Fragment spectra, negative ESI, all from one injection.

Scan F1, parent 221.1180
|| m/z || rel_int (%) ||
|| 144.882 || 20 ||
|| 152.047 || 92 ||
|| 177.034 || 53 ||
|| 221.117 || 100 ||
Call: Ion formula probably C13H17O3-. A better scan would help confirm this. Estimated probability 0.87. The spectrum may be mixed. Observed at 1331 s. Collision energy 25.
Fragment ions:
m/z 221.117 C13H17O3- (precursor)
m/z 152.047 C8H8O3-•

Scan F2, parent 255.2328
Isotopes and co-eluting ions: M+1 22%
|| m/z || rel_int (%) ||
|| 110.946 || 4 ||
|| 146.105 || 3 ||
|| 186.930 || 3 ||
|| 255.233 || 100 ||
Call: The ion is C16H31O2-. May be an in-source fragment. Observed at 1332 s. Collision energy 25.

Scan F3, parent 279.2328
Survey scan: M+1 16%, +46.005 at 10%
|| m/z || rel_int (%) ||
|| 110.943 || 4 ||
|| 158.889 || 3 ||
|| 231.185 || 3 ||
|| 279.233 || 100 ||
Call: Ion formula probably C18H31O2-. A better scan would help confirm this. Observed at 1332 s. Collision energy 25.

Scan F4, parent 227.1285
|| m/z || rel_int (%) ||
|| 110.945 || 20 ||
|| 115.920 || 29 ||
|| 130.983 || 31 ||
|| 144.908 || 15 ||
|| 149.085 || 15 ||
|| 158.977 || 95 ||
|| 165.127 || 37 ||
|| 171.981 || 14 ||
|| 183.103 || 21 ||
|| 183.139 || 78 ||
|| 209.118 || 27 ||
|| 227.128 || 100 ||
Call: The ion is C12H19O4-. The spectrum may be mixed. Observed at 1333 s. Collision energy 25.

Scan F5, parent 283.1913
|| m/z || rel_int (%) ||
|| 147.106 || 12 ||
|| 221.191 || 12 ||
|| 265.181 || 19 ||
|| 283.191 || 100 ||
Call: A weak lead: FA 16:2;O2, C16H28O4, [M-H]-. Estimated probability 0.53. The spectrum may be mixed. Observed at 1333 s. Collision energy 25.
Fragment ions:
m/z 283.191 C16H27O4- (precursor)
m/z 265.181 C16H25O3- loss of H2O
m/z 221.191 C15H25O- loss of CH2O3

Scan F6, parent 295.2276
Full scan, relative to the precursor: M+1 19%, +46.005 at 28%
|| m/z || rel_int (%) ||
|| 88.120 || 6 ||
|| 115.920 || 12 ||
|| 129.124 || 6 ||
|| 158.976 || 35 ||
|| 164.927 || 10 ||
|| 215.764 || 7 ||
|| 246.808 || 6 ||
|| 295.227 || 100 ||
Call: Ion formula probably C18H31O3-. This ion alone may not settle the call. Observed at 1333 s. Collision energy 25.

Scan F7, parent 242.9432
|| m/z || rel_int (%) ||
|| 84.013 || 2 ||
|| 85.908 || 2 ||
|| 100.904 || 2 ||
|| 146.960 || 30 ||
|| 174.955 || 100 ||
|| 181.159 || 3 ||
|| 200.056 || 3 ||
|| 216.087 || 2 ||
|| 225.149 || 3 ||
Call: Likely inorganic or metal-containing ion. A better scan would help confirm this. Estimated probability 0.78. The spectrum may be mixed. Observed at 1333 s. Collision energy 25.

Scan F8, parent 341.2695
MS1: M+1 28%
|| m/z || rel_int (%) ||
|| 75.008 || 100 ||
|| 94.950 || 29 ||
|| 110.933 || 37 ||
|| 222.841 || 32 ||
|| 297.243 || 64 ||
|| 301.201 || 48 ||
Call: Ion formula probably C20H37O4-. A better scan would help confirm this. Observed at 1334 s. Collision energy 25.

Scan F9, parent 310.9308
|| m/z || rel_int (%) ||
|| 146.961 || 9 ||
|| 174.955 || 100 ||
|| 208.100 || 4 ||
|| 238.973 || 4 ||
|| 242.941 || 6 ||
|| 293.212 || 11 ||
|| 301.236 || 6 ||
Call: Likely inorganic or metal-containing ion. Estimated probability 0.80. The spectrum may be mixed. Observed at 1334 s. Collision energy 25.

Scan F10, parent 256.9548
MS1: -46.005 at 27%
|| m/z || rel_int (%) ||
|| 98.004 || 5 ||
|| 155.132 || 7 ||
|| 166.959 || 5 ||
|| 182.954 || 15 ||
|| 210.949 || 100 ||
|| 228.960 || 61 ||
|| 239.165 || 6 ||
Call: Likely inorganic or metal-containing ion. Estimated probability 0.80. Observed at 1334 s. Collision energy 25.

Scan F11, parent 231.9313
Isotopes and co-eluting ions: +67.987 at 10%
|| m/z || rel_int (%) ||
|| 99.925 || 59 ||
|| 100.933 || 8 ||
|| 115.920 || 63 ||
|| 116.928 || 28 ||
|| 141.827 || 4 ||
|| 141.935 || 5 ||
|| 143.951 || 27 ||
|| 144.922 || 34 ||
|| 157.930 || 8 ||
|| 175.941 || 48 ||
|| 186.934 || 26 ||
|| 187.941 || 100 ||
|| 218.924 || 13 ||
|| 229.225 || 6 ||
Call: Likely inorganic or metal-containing ion. Estimated probability 0.80. Observed at 1335 s. Collision energy 25.

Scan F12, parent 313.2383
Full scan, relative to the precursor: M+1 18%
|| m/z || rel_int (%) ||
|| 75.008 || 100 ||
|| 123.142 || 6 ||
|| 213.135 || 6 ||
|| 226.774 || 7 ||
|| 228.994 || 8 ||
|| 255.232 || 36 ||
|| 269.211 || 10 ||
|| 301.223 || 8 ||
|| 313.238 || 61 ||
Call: Likely formula C18H34O4 ([M-H]-, ion C18H33O4-). Observed at 1335 s. Collision energy 25.

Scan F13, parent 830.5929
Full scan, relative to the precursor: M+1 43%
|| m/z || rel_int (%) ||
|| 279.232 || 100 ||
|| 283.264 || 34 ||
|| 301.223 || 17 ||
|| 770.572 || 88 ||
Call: The ion is C45H85NO10P-. Class: Glycerophospholipids. Estimated probability 1.00. Observed at 1335 s. Collision energy 25.
Fragment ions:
m/z 770.572 C43H81NO8P- loss of C2H4O2
m/z 283.264 C18H35O2-

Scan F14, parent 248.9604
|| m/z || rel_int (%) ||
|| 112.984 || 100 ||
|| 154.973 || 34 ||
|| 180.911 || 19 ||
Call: Likely inorganic or metal-containing ion. Estimated probability 0.80. The spectrum may be mixed. Observed at 1336 s. Collision energy 25.

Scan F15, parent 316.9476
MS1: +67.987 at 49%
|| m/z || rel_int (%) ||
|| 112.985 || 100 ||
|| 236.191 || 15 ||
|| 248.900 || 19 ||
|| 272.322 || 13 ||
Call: Likely inorganic or metal-containing ion. Estimated probability 0.65. Observed at 1336 s. Collision energy 25.

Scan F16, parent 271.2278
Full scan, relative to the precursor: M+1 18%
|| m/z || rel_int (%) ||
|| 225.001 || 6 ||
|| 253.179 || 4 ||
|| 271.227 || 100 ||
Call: The ion is C16H31O3-. A better scan would help confirm this. Observed at 1336 s. Collision energy 25.

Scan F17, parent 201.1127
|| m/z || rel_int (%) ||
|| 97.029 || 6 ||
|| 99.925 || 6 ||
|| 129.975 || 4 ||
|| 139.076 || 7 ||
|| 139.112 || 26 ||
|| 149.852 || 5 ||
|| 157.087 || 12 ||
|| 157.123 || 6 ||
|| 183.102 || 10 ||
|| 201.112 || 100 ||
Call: Tentatively Sebacic acid, O=C(O)CCCCCCCCC(=O)O or a related isomer (C10H18O4, [M-H]-). Estimated probability 0.66. The spectrum may be mixed. Observed at 1337 s. Collision energy 25.
Fragment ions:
m/z 201.112 C10H17O4- (precursor)
m/z 183.102 C10H15O3- loss of H2O
m/z 157.123 C9H17O2- loss of CO2
m/z 157.087 C8H13O3- loss of C2H4O
m/z 139.112 C9H15O- loss of CH2O3
m/z 139.076 C8H11O2- loss of C2H6O2
m/z 97.029 C5H5O2- loss of C5H12O2
Structure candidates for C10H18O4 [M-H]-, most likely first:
Sebacic acid, O=C(O)CCCCCCCCC(=O)O: 0.33
other: 0.67

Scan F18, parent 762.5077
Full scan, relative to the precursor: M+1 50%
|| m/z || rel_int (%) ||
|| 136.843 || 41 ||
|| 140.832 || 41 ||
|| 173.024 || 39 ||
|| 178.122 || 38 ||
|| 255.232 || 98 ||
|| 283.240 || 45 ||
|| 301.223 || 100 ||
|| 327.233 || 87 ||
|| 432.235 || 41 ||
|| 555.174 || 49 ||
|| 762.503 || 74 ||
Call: The ion is C43H73NO8P-. A better scan would help confirm this. Observed at 1337 s. Collision energy 25.

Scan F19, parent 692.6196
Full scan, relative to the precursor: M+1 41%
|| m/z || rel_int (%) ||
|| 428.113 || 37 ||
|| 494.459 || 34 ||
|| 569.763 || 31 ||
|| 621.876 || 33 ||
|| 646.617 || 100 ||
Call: Ion formula probably C43H82NO5-. Observed at 1337 s. Collision energy 25.

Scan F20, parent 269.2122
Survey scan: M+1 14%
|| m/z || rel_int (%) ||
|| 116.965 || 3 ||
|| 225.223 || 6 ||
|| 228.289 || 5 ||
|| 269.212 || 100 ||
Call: Ion formula probably C16H29O3-. Observed at 1337 s. Collision energy 25.

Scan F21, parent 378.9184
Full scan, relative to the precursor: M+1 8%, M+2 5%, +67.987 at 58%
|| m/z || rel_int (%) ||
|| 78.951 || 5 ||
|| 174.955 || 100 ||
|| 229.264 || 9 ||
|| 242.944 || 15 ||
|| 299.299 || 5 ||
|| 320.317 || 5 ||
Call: Likely inorganic or metal-containing ion. Estimated probability 0.65. Observed at 1337 s. Collision energy 25.

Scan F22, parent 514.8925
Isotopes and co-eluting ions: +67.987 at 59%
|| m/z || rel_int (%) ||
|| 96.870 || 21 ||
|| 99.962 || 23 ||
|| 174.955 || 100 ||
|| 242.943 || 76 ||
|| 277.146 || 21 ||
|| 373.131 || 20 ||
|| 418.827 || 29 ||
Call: Likely inorganic or metal-containing ion. Estimated probability 0.65. Observed at 1337 s. Collision energy 25.

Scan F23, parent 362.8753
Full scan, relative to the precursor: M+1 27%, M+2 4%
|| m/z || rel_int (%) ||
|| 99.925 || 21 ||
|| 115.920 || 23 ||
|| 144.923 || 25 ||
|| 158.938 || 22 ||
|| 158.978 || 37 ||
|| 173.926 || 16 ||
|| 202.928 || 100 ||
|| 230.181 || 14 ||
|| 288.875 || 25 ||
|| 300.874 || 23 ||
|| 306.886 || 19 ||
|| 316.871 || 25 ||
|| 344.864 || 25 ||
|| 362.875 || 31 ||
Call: Likely inorganic or metal-containing ion. Estimated probability 0.80. Observed at 1338 s. Collision energy 25.

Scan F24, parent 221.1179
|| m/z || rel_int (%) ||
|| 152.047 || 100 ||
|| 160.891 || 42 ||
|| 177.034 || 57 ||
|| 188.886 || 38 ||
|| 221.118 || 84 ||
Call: Ion formula probably C13H17O3-. A better scan would help confirm this. The spectrum may be mixed. Observed at 1339 s. Collision energy 25.

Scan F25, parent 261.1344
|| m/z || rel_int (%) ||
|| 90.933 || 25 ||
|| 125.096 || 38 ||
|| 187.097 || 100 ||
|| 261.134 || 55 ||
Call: Ion formula probably C12H21O6-. Estimated probability 0.85. The spectrum may be mixed. Observed at 1339 s. Collision energy 25.
Fragment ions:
m/z 261.134 C12H21O6- (precursor)
m/z 187.097 C9H15O4- loss of C3H6O2
m/z 125.096 C8H13O- loss of C4H8O5

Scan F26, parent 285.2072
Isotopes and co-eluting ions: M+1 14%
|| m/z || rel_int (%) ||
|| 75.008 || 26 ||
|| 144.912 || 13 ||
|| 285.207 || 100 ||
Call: Ion formula probably C16H29O4-. A better scan would help confirm this. Estimated probability 0.88. Observed at 1340 s. Collision energy 25.
Fragment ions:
m/z 285.207 C16H29O4- (precursor)
m/z 75.008 C2H3O3-
Structure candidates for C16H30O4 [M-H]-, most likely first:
2-tetradecanoyloxyacetic acid, CCCCCCCCCCCCCC(=O)OCC(=O)O: 0.29
other: 0.71

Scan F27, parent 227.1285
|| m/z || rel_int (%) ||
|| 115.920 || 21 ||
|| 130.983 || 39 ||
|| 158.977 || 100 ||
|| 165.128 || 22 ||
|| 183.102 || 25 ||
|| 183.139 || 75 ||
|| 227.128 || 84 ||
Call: The ion is C12H19O4-. The spectrum may be mixed. Observed at 1340 s. Collision energy 25.

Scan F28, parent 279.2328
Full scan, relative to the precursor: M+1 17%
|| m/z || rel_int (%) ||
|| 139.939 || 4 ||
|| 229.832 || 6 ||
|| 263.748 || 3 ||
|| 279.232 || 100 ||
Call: Ion formula probably C18H31O2-. A better scan would help confirm this. Observed at 1340 s. Collision energy 25.

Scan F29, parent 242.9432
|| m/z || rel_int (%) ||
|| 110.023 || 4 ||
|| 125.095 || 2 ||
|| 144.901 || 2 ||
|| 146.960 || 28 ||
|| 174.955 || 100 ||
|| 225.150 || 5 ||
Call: Likely inorganic or metal-containing ion. Estimated probability 0.80. The spectrum may be mixed. Observed at 1340 s. Collision energy 25.

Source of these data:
Acquired on: Thermo Q Exactive Plus Orbitrap
Run details: method: negative mode, reversed phase C18; run type: pooled QC; chromatography: Reversed phase; ACQUITY UPLC CSH C18 (100 x 2.1mm,1.7um); material: Liver
Title: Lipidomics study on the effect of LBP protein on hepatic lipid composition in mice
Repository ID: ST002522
